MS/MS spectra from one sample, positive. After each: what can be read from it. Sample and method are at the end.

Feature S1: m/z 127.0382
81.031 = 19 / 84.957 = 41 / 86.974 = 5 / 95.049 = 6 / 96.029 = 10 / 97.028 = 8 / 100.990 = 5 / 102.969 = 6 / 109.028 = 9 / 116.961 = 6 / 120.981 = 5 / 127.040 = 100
Ion formula C6H7O3+; adduct and structure open. Retention time: 0.8 min.

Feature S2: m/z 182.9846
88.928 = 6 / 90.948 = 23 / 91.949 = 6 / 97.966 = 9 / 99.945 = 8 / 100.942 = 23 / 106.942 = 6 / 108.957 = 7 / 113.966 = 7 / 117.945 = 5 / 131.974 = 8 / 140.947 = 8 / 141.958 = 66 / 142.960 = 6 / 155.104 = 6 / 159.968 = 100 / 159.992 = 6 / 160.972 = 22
Likely inorganic or metal-containing ion. Retention time: 1.1 min.

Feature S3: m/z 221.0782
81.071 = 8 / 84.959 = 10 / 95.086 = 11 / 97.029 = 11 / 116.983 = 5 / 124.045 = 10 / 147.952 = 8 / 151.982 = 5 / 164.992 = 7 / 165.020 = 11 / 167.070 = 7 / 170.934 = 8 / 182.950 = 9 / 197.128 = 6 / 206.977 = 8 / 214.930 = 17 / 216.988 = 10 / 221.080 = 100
Unassigned. Retention time: 1.1 min.

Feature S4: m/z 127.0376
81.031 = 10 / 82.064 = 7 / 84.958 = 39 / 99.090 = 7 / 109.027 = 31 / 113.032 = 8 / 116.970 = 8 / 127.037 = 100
Losses from the precursor: H2O to 109.027. Retention time: 0.7 min.

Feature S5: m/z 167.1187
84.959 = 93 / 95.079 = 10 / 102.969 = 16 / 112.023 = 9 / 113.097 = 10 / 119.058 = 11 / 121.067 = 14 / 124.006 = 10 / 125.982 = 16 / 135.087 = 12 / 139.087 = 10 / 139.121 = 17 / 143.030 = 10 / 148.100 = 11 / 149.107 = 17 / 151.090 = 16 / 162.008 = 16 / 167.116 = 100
Ion formula probably C9H15N2O+. A better scan would help confirm this. Much of the strong signal is not assigned to this ion. Retention time: 0.9 min.

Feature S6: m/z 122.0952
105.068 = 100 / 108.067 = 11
Ion formula probably C8H12N+. A better scan would help confirm this. Retention time: 0.8 min.
Peak formulas, by exact mass: 105.068 = C8H9+

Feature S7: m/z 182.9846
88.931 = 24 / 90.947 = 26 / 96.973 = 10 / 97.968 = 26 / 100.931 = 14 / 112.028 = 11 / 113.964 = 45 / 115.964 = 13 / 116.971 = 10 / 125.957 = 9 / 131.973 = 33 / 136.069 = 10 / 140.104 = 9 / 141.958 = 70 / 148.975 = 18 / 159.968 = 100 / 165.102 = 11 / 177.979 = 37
Likely inorganic or metal-containing ion. Retention time: 0.6 min.

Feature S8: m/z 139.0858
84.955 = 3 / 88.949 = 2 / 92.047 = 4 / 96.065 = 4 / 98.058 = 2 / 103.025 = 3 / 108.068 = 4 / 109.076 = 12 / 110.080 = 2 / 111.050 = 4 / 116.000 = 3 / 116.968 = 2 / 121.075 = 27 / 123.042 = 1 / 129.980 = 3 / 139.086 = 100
Ion C7H11N2O+, likely [M+H]+ of C7H10N2O; structure open. A better scan would help confirm this. Retention time: 0.6 min.
Peak formulas, by exact mass: 109.076 = C6H9N2+; 121.075 = C7H9N2+; 139.086 = C7H11N2O+ (precursor)

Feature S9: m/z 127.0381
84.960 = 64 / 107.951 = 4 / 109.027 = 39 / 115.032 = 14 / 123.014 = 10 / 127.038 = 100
Ion formula probably C6H7O3+. Retention time: 0.8 min.

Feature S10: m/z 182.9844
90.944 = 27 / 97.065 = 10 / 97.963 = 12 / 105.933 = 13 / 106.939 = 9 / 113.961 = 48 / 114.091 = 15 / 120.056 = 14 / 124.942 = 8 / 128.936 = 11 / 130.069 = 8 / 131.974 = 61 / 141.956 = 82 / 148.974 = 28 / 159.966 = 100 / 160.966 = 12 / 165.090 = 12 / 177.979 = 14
Likely inorganic or metal-containing ion. A better scan would help confirm this. Retention time: 1.1 min.

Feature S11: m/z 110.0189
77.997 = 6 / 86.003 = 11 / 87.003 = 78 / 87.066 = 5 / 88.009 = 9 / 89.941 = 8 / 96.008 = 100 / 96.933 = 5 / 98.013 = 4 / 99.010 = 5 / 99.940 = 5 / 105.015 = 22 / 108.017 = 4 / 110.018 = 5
Probably not a sample metabolite as such: magnesium adduct ion, MgC2H7O2Na+. Retention time: 0.8 min.

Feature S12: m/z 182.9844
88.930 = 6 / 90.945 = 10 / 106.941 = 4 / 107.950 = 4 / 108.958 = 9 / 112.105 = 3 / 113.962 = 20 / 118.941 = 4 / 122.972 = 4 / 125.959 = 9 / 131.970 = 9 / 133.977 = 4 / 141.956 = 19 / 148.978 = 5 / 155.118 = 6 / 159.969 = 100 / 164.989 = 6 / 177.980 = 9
Likely inorganic or metal-containing ion. Retention time: 1.1 min.

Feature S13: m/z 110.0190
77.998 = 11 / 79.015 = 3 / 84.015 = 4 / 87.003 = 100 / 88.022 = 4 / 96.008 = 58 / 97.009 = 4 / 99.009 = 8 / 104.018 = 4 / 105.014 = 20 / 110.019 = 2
Probably not a sample metabolite as such: magnesium adduct ion, MgC2H7O2Na+. Retention time: 0.9 min.

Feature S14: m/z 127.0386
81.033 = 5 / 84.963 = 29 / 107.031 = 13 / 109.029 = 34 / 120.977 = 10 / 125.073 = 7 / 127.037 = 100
Losses from the precursor: H2O to 109.029, HF to 107.031, CH2O2 to 81.033. Retention time: 0.8 min.

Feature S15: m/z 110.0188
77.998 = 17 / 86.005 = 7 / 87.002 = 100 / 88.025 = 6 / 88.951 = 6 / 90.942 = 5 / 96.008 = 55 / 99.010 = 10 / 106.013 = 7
Probably not a sample metabolite as such: magnesium adduct ion, MgC2H7O2Na+. Retention time: 0.7 min.

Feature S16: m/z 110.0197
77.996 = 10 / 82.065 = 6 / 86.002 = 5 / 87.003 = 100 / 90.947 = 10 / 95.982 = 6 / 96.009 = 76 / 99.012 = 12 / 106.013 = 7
Probably not a sample metabolite as such: magnesium adduct ion, MgC2H7O2Na+. Retention time: 0.8 min.

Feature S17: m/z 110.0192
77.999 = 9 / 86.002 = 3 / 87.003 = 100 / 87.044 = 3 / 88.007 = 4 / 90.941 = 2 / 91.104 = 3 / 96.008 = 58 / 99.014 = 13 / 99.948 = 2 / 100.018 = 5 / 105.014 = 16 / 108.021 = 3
Probably not a sample metabolite as such: magnesium adduct ion, MgC2H7O2Na+. Retention time: 0.9 min.

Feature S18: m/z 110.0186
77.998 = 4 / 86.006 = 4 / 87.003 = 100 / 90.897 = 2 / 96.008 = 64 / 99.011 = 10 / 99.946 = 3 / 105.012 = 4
Probably not a sample metabolite as such: magnesium adduct ion, MgC2H7O2Na+. Retention time: 0.9 min.

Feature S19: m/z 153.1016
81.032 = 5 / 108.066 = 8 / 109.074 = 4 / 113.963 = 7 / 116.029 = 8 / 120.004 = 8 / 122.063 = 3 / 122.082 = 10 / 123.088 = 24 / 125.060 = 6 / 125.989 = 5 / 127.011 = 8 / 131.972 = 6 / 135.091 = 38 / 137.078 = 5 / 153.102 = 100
Ion formula probably C8H13N2O+. A better scan would help confirm this. Retention time: 1.2 min.

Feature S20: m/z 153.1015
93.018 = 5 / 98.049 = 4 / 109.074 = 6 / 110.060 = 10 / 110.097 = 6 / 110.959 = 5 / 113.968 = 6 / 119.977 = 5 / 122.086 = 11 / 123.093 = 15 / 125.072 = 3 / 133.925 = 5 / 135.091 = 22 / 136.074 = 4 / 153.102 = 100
Ion formula probably C8H13N2O+. Retention time: 0.6 min.

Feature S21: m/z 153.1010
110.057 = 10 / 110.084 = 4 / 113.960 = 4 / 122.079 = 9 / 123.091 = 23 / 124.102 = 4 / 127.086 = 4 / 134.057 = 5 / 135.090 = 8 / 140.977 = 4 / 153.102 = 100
Ion C8H13N2O+, likely [M+H]+ of C8H12N2O; structure open. A better scan would help confirm this. Retention time: 0.7 min.
Candidates for C8H12N2O [M+H]+, with the chance of each: CCc1cncc(CCO)n1 (in silico) (0.04); Cc1cnc(CCO)c(C)n1 (in silico) (0.03); CCc1cnc(CCO)cn1 (in silico) (0.03); something else (0.90)
Peak formulas, by exact mass: 123.091 = C7H11N2+; 127.086 = C6H11N2O+; 135.090 = C8H11N2+; 153.102 = C8H13N2O+ (precursor)

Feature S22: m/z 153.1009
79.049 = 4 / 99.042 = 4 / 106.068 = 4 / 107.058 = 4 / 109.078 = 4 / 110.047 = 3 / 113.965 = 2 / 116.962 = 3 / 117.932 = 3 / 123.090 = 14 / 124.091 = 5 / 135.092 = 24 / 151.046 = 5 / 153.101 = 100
Ion C8H13N2O+, likely [M+H]+ of C8H12N2O; structure open. A better scan would help confirm this. Retention time: 0.6 min.
Candidates for C8H12N2O [M+H]+, with the chance of each: 2-(3,6-dimethylpyrazin-2-yl)ethanol, Cc1cnc(C)c(CCO)n1 (0.30); 2-(5,6-dimethylpyrazin-2-yl)ethanol, Cc1ncc(CCO)nc1C (0.06); Cc1cnc(CCO)c(C)n1 (in silico) (0.05); something else (0.59)
Peak formulas, by exact mass: 123.090 = C7H11N2+; 135.092 = C8H11N2+; 153.101 = C8H13N2O+ (precursor)

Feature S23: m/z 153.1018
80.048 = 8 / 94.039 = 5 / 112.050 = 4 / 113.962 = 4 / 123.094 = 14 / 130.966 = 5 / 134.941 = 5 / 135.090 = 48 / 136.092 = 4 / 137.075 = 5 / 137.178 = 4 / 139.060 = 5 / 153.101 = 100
Ion formula probably C8H13N2O+. Retention time: 1.2 min.

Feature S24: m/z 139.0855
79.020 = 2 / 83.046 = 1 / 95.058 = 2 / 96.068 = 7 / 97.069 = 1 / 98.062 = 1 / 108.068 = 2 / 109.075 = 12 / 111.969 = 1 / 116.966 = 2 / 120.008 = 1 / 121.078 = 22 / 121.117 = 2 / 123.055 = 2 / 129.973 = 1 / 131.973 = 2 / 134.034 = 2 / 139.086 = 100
Ion formula C7H11N2O+; adduct and structure open. A better scan would help confirm this. Retention time: 1.1 min.

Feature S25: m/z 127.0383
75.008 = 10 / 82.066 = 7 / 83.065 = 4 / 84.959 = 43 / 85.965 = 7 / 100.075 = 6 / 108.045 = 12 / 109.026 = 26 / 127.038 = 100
Ion formula C6H7O3+; adduct and structure open. Retention time: 0.8 min.

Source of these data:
Instrument: maXis 4G
Sample metadata: run type: blank
Title: AMG Bloom Attack
